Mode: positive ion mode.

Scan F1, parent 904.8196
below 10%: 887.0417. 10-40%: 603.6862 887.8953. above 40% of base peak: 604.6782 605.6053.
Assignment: Best ion formula, uncertain: C57H108NO6+. What was isolated is the M+2 isotope of that ion. RT 28.4 min.

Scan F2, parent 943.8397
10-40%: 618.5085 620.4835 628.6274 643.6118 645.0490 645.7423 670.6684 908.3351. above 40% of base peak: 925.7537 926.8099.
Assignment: Best ion formula, uncertain: C59H111N2O6+. Another ion of the same compound would help confirm this. RT 28.4 min.
Peak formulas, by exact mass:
  926.8099 C59H108NO6+ loss of NH3
  670.6684 C42H88NO4+
  643.6118 C42H79N2O2+
  628.6274 C42H80N2O+•
  620.4835 C37H66NO6+
  618.5085 C38H68NO5+

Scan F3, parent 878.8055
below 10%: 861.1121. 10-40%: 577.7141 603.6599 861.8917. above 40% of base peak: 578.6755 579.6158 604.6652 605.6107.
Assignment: Best ion formula, uncertain: C55H106NO6+. What was isolated is the M+2 isotope of that ion. RT 28.4 min.

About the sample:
Source given for the study: soil microbial community
Mass spectrometer: LTQ Orbitrap Velos Pro
Study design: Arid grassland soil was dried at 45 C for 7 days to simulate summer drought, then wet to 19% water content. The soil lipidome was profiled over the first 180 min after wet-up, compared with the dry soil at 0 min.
Sample: material: arid grassland soil; treatment: dry soil, no rewetting; method: LC-MS/MS positive mode, reversed-phase lipidomics; time: 0 min after wet-up
Study: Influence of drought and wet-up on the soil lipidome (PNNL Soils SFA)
Keywords: soil lipidomics, drought, wet-up
